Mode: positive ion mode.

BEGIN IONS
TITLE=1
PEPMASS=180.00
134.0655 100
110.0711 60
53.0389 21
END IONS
Reads as inorganic or metal-containing ion. A better scan would help confirm this. Retention 1.2 min.

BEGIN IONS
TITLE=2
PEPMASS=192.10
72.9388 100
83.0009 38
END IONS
Reads as inorganic or metal-containing ion. A better scan would help confirm this. Retention 2.0 min.

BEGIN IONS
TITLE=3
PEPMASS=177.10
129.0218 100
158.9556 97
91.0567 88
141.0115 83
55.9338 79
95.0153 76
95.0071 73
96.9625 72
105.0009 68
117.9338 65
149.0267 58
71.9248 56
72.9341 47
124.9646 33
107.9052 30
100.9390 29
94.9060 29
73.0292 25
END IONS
Reads as inorganic or metal-containing ion. A better scan would help confirm this. Retention 1.3 min.

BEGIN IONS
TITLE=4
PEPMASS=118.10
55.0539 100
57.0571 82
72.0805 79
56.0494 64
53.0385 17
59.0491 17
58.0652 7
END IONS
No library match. No confident formula. Retention 1.4 min.

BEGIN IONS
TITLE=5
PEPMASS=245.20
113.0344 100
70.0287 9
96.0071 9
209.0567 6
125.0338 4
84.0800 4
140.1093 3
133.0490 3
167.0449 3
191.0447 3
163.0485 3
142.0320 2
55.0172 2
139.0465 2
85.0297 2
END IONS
Reads as inorganic or metal-containing ion. A better scan would help confirm this. Retention 1.4 min.

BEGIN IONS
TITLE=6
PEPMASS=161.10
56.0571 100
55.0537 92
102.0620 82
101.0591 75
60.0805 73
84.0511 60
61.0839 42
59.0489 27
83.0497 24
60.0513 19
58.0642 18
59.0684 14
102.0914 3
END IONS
Reads as inorganic or metal-containing ion. A better scan would help confirm this. Retention 1.3 min.

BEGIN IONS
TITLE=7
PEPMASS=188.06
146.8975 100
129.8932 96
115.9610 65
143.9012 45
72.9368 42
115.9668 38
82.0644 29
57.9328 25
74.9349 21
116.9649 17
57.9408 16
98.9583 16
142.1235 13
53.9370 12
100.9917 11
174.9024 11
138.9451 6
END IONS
Reads as inorganic or metal-containing ion. A better scan would help confirm this. Retention 1.5 min.

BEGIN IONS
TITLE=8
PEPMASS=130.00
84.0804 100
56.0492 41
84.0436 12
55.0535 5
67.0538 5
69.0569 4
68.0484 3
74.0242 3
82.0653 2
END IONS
Reads as inorganic or metal-containing ion. A better scan would help confirm this. Retention 1.4 min.

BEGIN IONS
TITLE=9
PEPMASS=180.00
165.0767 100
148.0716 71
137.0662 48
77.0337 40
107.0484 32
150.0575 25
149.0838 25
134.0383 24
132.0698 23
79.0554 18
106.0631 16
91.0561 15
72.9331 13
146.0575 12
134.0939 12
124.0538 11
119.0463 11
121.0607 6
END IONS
Reads as inorganic or metal-containing ion. A better scan would help confirm this. Retention 1.6 min.

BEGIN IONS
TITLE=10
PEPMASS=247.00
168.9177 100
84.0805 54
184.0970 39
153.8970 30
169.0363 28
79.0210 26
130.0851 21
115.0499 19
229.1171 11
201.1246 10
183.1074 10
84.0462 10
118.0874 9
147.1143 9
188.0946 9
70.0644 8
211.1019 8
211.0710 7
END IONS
Reads as inorganic or metal-containing ion. A better scan would help confirm this. Retention 1.4 min.

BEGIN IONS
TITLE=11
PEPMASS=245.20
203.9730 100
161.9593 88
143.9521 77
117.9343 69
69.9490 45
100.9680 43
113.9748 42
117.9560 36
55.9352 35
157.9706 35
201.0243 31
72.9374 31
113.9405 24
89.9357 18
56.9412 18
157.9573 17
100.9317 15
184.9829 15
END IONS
Reads as inorganic or metal-containing ion. Retention 2.0 min.

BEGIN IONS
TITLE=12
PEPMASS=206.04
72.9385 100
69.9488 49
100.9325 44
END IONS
Reads as inorganic or metal-containing ion. A better scan would help confirm this. Retention 1.9 min.

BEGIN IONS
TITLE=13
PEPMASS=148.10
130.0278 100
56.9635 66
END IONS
Reads as inorganic or metal-containing ion. A better scan would help confirm this. Retention 2.0 min.

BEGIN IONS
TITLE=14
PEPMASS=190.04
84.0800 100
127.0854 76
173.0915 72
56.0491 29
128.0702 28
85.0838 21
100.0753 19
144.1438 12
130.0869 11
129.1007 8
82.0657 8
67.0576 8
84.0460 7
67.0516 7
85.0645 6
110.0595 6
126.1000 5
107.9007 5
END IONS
Reads as inorganic or metal-containing ion. A better scan would help confirm this. Retention 1.2 min.

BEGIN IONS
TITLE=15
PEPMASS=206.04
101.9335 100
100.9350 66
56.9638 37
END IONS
Reads as inorganic or metal-containing ion. Retention 2.0 min.

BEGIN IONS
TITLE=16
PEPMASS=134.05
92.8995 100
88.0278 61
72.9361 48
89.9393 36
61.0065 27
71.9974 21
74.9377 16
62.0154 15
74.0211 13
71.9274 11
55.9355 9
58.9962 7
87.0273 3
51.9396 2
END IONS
Reads as inorganic or metal-containing ion. A better scan would help confirm this. Retention 1.5 min.

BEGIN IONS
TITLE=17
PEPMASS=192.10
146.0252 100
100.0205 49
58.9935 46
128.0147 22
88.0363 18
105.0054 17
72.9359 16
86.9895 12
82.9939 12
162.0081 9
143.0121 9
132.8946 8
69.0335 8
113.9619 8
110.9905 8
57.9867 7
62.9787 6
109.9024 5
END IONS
Reads as inorganic or metal-containing ion. A better scan would help confirm this. Retention 1.4 min.

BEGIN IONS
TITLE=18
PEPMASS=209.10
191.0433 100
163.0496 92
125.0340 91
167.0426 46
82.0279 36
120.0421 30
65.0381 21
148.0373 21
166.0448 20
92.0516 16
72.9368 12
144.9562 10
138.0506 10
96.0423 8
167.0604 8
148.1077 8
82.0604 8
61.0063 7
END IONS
Reads as inorganic or metal-containing ion. A better scan would help confirm this. Retention 1.4 min.

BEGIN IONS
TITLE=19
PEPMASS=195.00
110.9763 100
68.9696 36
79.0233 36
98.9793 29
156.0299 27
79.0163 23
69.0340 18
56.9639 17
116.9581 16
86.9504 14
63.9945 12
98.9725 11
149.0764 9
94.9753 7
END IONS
Reads as inorganic or metal-containing ion. A better scan would help confirm this. Retention 1.4 min.

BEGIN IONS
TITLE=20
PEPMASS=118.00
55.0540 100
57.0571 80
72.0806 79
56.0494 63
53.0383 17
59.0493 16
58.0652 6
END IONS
Reads as inorganic or metal-containing ion. A better scan would help confirm this. Retention 1.4 min.

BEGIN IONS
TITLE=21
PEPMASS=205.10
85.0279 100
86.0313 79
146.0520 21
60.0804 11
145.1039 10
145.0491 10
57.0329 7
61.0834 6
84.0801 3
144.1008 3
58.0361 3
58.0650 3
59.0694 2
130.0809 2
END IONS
Reads as inorganic or metal-containing ion. A better scan would help confirm this. Retention 1.4 min.

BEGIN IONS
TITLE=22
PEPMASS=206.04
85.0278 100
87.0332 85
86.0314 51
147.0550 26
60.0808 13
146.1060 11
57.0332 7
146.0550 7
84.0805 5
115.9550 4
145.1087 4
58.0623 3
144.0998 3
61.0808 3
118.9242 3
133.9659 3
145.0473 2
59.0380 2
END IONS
Reads as inorganic or metal-containing ion. A better scan would help confirm this. Retention 1.4 min.

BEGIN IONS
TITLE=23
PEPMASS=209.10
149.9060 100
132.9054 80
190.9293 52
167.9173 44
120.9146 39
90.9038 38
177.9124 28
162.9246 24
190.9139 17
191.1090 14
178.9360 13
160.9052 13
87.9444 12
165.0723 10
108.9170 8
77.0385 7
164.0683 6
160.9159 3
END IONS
Reads as inorganic or metal-containing ion. Retention 1.9 min.

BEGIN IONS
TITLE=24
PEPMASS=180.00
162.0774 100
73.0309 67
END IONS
Reads as inorganic or metal-containing ion. A better scan would help confirm this. Retention 1.2 min.

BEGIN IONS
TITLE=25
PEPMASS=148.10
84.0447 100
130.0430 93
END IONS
Reads as inorganic or metal-containing ion. A better scan would help confirm this. Retention 2.0 min.

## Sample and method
Organism: Mus musculus
Instrument: ABI Sciex 5600 TripleTOF
Genotype: wild type
Treatment: untreated control
Material: serum
This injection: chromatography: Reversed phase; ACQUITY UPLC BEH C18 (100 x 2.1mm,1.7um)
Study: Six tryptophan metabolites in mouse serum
